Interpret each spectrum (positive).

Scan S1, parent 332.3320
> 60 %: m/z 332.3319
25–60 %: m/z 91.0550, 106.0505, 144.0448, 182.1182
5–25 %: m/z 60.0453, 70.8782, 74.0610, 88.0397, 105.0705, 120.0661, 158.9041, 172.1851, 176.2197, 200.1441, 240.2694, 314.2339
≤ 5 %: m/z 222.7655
Ion formula probably C23H42N+. It comes off at 11.8 min.

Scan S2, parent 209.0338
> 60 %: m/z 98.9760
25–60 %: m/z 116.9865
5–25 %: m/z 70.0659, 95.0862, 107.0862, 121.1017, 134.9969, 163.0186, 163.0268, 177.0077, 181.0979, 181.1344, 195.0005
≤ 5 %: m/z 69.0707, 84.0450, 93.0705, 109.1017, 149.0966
Reads as calcium adduct ion (CaC6H12NO3Na+). Estimated probability 0.71. It comes off at 11.9 min.

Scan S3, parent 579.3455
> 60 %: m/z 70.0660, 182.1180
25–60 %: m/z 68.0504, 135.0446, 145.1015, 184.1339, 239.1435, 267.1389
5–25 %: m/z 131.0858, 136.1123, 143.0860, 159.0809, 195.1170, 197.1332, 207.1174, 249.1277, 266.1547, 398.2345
Ion formula probably C34H47N2O6+. Estimated probability 0.81. It comes off at 12.0 min.
Peak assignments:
- 68.0504 = C4H6N+
- 70.0660 = C4H8N+
- 131.0858 = C10H11+
- 135.0446 = C8H7O2+
- 136.1123 = C9H14N+
- 143.0860 = C11H11+
- 145.1015 = C11H13+
- 159.0809 = C11H11O+
- 182.1180 = C10H16NO2+
- 184.1339 = C10H18NO2+
- 195.1170 = C15H15+
- 197.1332 = C15H17+
- 207.1174 = C16H15+
- 239.1435 = C17H19O+
- 249.1277 = C18H17O+
- 266.1547 = C18H20NO+
- 267.1389 = C18H19O2+
- 398.2345 = C24H32NO4+

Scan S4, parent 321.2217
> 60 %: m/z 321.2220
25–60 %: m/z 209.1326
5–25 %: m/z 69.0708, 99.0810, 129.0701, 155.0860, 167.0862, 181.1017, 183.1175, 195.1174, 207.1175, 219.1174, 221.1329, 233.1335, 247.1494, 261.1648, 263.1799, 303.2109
Precursor loses H2O to 303.2109. Low-mass fragments fit 155.0860 C12H11+, 129.0701 C10H9+, 99.0810 C6H11O+. No formula scored well. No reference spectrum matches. It comes off at 12.0 min.

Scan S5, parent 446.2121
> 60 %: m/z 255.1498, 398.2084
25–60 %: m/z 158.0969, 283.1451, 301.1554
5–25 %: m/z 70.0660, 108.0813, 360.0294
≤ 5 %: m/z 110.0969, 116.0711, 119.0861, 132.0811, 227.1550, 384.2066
Precursor loses CH4S to 398.2084. Formula candidates: C23H32N3O4S+ (score 0.66, explains 84%). The first would be C23H31N3O4S as [M+H]+. Assuming C23H32N3O4S+: peaks explained: 398.2084 C22H28N3O4+, 301.1554 C17H21N2O3+, 283.1451 C17H19N2O2+, 255.1498 C16H19N2O+, 158.0969 C11H12N+, 108.0813 C7H10N+, 70.0660 C4H8N+. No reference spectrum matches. It comes off at 11.8 min.

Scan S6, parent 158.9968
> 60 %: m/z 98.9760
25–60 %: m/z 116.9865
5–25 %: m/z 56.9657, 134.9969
Likely inorganic or metal-containing ion. Estimated probability 0.80. It comes off at 12.0 min.

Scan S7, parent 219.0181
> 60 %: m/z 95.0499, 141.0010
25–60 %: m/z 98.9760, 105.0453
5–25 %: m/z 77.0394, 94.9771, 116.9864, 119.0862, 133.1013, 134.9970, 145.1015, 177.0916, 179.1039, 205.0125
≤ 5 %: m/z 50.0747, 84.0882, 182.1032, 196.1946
Low-mass fragments fit 105.0453 C6H5N2+. No formula scored well. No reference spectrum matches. It comes off at 11.8 min.

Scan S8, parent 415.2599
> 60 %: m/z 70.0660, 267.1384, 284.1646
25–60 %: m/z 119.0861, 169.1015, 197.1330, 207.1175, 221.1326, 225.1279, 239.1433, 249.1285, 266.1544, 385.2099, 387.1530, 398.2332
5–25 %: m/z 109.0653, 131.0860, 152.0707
Ion formula probably C24H35N2O4+. This ion alone may not settle the call. Estimated probability 0.67. It comes off at 12.0 min.
Peak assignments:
- 70.0660 = C4H8N+
- 109.0653 = C7H9O+
- 119.0861 = C9H11+
- 131.0860 = C10H11+
- 152.0707 = C8H10NO2+
- 169.1015 = C13H13+
- 197.1330 = C15H17+
- 207.1175 = C16H15+
- 221.1326 = C17H17+
- 225.1279 = C16H17O+
- 239.1433 = C17H19O+
- 266.1544 = C18H20NO+
- 267.1384 = C18H19O2+
- 398.2332 = C24H32NO4+ (NH3 lost)

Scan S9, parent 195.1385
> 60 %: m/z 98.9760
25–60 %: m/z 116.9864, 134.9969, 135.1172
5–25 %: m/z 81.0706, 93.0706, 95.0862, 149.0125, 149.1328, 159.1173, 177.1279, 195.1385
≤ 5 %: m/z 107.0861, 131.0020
Ion formula probably C12H19O2+. Some main peaks are unassigned, so the spectrum may be mixed. It comes off at 11.9 min.

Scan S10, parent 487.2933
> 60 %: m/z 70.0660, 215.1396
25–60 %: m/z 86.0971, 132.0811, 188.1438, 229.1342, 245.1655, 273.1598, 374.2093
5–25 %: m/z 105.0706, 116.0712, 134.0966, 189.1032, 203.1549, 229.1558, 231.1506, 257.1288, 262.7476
Likely formula C26H38N4O5 ([M+H]+, ion C26H39N4O5+). A better scan would help confirm this. Estimated probability 0.73. It comes off at 11.9 min.
Peak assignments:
- 70.0660 = C4H8N+
- 86.0971 = C5H12N+
- 105.0706 = C8H9+
- 116.0712 = C5H10NO2+
- 132.0811 = C9H10N+
- 134.0966 = C9H12N+
- 188.1438 = C13H18N+
- 189.1032 = C11H13N2O+
- 203.1549 = C13H19N2+
- 215.1396 = C10H19N2O3+
- 229.1342 = C14H17N2O+
- 229.1558 = C11H21N2O3+
- 231.1506 = C14H19N2O+
- 245.1655 = C15H21N2O+
- 257.1288 = C15H17N2O2+
- 374.2093 = C20H28N3O4+

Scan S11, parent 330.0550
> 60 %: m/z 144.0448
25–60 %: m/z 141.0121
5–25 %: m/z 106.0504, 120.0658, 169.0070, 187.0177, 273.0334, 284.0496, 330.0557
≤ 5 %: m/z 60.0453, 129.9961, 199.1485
Likely Indolokine A3, O=C(O)CNC(=O)c1csc(C(=O)c2c[nH]c3ccccc23)n1 (C15H11N3O4S, [M+H]+). Estimated probability 0.77. It comes off at 12.0 min.
Peak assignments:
- 141.0121 = C5H5N2OS+
- 144.0448 = C9H6NO+
- 169.0070 = C6H5N2O2S+
- 273.0334 = C13H9N2O3S+ (C2H3NO lost)
- 284.0496 = C14H10N3O2S+ (CH2O2 lost)
- 330.0557 = C15H12N3O4S+ (precursor)
Structure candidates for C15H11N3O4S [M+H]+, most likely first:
- 77% Indolokine A3, O=C(O)CNC(=O)c1csc(C(=O)c2c[nH]c3ccccc23)n1
- 23% not listed

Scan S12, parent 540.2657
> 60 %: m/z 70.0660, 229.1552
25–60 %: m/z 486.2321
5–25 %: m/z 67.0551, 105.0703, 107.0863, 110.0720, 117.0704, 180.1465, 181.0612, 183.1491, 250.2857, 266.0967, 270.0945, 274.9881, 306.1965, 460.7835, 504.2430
Low-mass fragments fit 117.0704 C9H9+, 110.0720 C5H8N3+, 107.0863 C8H11+, 105.0703 C8H9+. No formula scored well. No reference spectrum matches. It comes off at 11.9 min.

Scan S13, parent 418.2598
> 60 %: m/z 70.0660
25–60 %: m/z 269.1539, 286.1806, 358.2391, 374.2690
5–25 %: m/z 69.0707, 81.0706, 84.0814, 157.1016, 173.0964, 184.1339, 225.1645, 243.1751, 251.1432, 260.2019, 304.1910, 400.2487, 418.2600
Likely formula C24H35NO5 ([M+H]+, ion C24H36NO5+). Estimated probability 0.79. It comes off at 12.1 min.
Peak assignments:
- 69.0707 = C5H9+
- 70.0660 = C4H8N+
- 81.0706 = C6H9+
- 84.0814 = C5H10N+
- 157.1016 = C12H13+
- 173.0964 = C12H13O+
- 184.1339 = C10H18NO2+
- 225.1645 = C17H21+
- 243.1751 = C17H23O+
- 260.2019 = C17H26NO+
- 269.1539 = C18H21O2+
- 286.1806 = C18H24NO2+
- 304.1910 = C18H26NO3+
- 358.2391 = C22H32NO3+ (C2H4O2 lost)
- 400.2487 = C24H34NO4+ (H2O lost)
- 418.2600 = C24H36NO5+ (precursor)

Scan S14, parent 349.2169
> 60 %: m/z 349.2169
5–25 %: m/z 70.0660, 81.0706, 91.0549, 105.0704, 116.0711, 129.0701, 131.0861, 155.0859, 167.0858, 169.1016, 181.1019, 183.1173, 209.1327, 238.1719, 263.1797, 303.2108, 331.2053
Precursor loses CH2O2 to 303.2108. Low-mass fragments fit 169.1016 C13H13+, 155.0859 C12H11+, 131.0861 C10H11+, 129.0701 C10H9+, 116.0711 C5H10NO2+, 105.0704 C8H9+, 91.0549 C7H7+, 81.0706 C6H9+. Commonly read as 91.0549 (benzyl or tropylium), though other structures fit. No formula scored well. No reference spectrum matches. It comes off at 11.9 min.

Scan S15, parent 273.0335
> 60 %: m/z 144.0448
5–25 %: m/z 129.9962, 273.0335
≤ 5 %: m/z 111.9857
Likely Indolokine A5, O=C(O)c1csc(C(=O)c2c[nH]c3ccccc23)n1 (C13H8N2O3S, [M+H]+). Estimated probability 0.73. It comes off at 11.8 min.
Peak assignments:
- 111.9857 = C4H2NOS+
- 129.9962 = C4H4NO2S+
- 144.0448 = C9H6NO+
- 273.0335 = C13H9N2O3S+ (precursor)
Structure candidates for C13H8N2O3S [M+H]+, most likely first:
- 73% Indolokine A5, O=C(O)c1csc(C(=O)c2c[nH]c3ccccc23)n1
- 3% 1H-indole-3-carbonyl 1,3-thiazole-4-carboxylate, O=C(OC(=O)c1c[nH]c2ccccc12)c1cscn1
- 24% not listed

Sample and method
Sample origin: Bacillus amyloliquefaciens
MS platform: Q Exactive
Preparation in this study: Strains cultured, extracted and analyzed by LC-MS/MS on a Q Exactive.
Study design: Soil bacterial isolates from a citizen-science antibiotic discovery project were grown and extracted for LC-MS/MS. The dataset was used to mine non-ribosomal peptides by matching spectra to genomes. Runs are one per strain plus blanks or controls, with no treatment groups.
Strain: GZYCT-4
Project: Tiny Earth JGI strains Batch 1
